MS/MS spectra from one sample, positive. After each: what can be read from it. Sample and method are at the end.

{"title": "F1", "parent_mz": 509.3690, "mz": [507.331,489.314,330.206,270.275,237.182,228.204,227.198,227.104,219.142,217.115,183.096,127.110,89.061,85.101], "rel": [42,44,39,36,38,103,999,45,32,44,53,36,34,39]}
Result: Best ion formula, uncertain: C26H53O9+. A better scan would help confirm this. Much of the strong signal is not assigned to this ion. Retention 6.4 min.

{"title": "F2", "parent_mz": 686.5060, "mz": [686.504,683.456,670.481,669.487,625.461,589.426,265.166,257.244,256.238,255.233,253.219,177.114,133.085,113.079], "rel": [546,23,41,80,22,26,26,38,169,999,16,32,36,18], "ann": ["C34H72NO12+ precursor","","","","","","","","","C16H31O2+","","","",""]}
Result: Likely formula C34H68O12 ([M+NH4]+, ion C34H72NO12+). (p = 0.86). Retention 7.0 min.
Chance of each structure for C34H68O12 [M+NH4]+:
- CCCCCCCCCCCCCC(=O)OCCOCCOCCOCCOCCOCCOCCOCCOCCOCCO 0.51
- none of these 0.49

{"title": "F3", "parent_mz": 669.3854, "mz": [667.441,666.429,591.428,590.437,589.432,492.340,446.281,441.222,347.259,339.286,326.262,206.081,159.076,118.096], "rel": [77,54,117,209,999,54,56,121,112,79,57,54,54,53], "ann": ["","","","","C30H62NaO9+","","","","","","","","",""]}
Result: [M+Na]+ of C30H62O12S; a weak lead is CCCCCCCCCCCCCCOCCOCCOCCOCCOCCOCCOCCOCCOS(=O)(=O)O or something close to it. A better scan would help confirm this. (p = 0.56). Retention 7.1 min.
Chance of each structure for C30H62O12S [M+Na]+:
- CCCCCCCCCCCCCCOCCOCCOCCOCCOCCOCCOCCOCCOS(=O)(=O)O 0.56
- none of these 0.44

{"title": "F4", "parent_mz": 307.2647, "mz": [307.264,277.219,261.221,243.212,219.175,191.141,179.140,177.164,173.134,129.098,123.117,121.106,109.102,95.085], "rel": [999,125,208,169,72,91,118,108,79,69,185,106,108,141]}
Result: Tentatively the lipid FA 18:3 ethyl ester (C20H34O2, [M+H]+). Retention 7.1 min.

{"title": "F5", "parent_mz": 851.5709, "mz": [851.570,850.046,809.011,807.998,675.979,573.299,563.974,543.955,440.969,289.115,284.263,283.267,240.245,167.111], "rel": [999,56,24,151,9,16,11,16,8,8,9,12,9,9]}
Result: Best ion formula, uncertain: C42H84NaO15+. Another ion of the same compound would help confirm this. Retention 7.5 min.

{"title": "F6", "parent_mz": 317.3065, "mz": [315.242,300.285,241.145,223.213,188.058,142.171,113.131,107.070,89.061], "rel": [91,88,104,109,29,161,159,999,518], "ann": ["","","","","","","","C4H11O3+",""]}
Result: Best ion formula, uncertain: C19H41O3+. A better scan would help confirm this. (p = 0.71). Retention 7.8 min.
Chance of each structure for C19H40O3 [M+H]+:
- 2-methoxy-3-pentadecoxypropan-1-ol, CCCCCCCCCCCCCCCOCC(CO)OC 0.09
- 2-(2-pentadecoxyethoxy)ethanol, CCCCCCCCCCCCCCCOCCOCCO 0.05
- none of these 0.86

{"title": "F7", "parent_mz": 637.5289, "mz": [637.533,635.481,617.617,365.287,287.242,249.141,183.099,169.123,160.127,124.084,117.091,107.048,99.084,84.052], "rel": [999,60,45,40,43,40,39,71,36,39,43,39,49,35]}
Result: Small ions: 169.123 C10H17O2+. Retention 8.9 min.

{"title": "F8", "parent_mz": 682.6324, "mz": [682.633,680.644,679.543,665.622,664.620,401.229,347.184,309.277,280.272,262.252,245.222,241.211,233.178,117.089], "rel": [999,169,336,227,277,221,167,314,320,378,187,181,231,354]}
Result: Best ion formula, uncertain: C42H84NO5+. Retention 9.2 min.

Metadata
Organism: Homo sapiens
Acquired on: maXis
Preparation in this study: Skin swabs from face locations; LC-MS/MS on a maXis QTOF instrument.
This injection: treatment: Colgate facial cleanser; material: facial skin swab; time: day 1, 0 hours after first use
Data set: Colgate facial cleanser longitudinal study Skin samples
Keywords: Facial cleanser, skin, temporal
